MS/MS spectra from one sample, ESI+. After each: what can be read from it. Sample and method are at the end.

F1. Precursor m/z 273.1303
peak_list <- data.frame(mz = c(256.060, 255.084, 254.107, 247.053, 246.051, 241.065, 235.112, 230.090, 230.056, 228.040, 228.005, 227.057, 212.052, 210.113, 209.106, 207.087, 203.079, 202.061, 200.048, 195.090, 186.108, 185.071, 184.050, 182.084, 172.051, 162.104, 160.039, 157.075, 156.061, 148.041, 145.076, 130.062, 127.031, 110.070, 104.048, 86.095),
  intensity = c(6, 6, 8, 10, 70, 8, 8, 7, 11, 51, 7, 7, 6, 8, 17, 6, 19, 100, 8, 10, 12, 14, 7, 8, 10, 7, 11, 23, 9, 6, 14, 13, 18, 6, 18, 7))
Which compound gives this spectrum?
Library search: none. No formula scored well. Low-mass fragments fit 86.095 C5H12N+. RT 1.9 min.

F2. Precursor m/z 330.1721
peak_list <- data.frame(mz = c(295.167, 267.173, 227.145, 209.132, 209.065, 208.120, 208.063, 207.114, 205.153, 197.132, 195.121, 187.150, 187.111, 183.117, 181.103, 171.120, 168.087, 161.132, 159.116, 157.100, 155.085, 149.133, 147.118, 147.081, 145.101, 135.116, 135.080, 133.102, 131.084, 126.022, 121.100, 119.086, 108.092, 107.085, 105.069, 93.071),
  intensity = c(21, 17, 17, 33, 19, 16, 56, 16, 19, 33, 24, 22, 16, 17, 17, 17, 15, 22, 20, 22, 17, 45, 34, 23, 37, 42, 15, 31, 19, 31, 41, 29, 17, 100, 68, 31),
  label = c(NA, NA, "C13H23OS+", NA, NA, NA, "C7H14NO4S+", NA, NA, "C15H17+", "C12H19S+", NA, "C13H15O+", "C14H15+", "C11H17S+", "C10H19S+", NA, "C12H17+", "C12H15+", NA, "C12H11+", "C11H17+", NA, "C10H11O+", "C11H13+", "C10H15+", "C9H11O+", "C10H13+", "C10H11+", "C2H8NO3S+", NA, "C9H11+", NA, "C8H11+", "C8H9+", NA))
What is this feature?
Tentative composition C16H28NO4S+. RT 2.1 min.

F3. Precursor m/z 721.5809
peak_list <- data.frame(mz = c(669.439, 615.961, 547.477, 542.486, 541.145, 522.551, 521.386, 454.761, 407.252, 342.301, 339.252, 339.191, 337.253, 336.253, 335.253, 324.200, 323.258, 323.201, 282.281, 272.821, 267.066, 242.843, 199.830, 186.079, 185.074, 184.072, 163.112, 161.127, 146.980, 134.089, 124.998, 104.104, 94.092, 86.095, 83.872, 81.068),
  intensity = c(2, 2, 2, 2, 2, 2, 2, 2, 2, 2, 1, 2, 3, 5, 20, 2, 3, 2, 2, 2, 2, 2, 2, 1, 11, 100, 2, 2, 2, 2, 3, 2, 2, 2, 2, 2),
  label = c(NA, NA, NA, NA, NA, NA, NA, NA, NA, NA, NA, NA, NA, "C20H34NO3+", NA, NA, NA, NA, NA, NA, NA, NA, NA, NA, NA, "C5H15NO4P+", NA, NA, NA, NA, NA, NA, NA, NA, NA, NA))
What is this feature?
C39H82N2O7P+; most likely C39H81N2O7P as [M+H]+. No structure assigned. RT 5.3 min.

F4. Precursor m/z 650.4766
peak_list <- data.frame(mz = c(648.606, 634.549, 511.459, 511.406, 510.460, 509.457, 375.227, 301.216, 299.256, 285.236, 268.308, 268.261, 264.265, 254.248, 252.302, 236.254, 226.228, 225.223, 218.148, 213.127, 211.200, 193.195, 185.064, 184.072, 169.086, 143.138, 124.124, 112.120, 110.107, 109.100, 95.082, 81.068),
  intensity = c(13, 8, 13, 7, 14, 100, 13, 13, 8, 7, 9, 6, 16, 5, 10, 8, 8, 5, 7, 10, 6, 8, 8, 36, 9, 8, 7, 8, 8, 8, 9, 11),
  label = c(NA, NA, NA, NA, NA, "C32H61O4+", "C19H36O5P+", "C20H29O2+", "C18H35O3+", NA, NA, "C17H34NO+", NA, "C16H32NO+", NA, NA, NA, NA, NA, "C15H17O+", NA, "C14H25+", NA, "C5H15NO4P+", "C9H13O3+", NA, NA, NA, NA, "C8H13+", NA, NA))
What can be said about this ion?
Tentative composition C34H69NO8P+. Class: Glycerophospholipids. RT 6.1 min.

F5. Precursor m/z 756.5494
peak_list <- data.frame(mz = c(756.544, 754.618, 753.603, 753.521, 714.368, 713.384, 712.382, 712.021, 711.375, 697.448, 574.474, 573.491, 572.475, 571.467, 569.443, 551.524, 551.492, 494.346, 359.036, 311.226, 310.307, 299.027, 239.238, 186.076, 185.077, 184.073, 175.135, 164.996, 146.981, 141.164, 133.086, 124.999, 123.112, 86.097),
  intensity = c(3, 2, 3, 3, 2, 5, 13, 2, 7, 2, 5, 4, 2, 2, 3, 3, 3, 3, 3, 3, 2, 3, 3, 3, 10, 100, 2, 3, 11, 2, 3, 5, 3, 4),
  label = c("C42H79NO8P+ precursor", NA, NA, NA, NA, NA, NA, NA, NA, NA, NA, NA, NA, NA, NA, NA, NA, NA, NA, NA, NA, NA, NA, NA, NA, "C5H15NO4P+", NA, NA, NA, NA, NA, "C2H6O4P+", NA, NA))
What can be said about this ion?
Tentative composition C42H79NO8P+. RT 7.6 min.

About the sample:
Species: Mus musculus
MS platform: impact
Study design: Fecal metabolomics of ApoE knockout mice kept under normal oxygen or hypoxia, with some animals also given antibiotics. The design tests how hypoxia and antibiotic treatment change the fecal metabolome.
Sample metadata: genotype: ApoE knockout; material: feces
Data set: ApoE-Knockout Mice Hypoxia Antibiotics
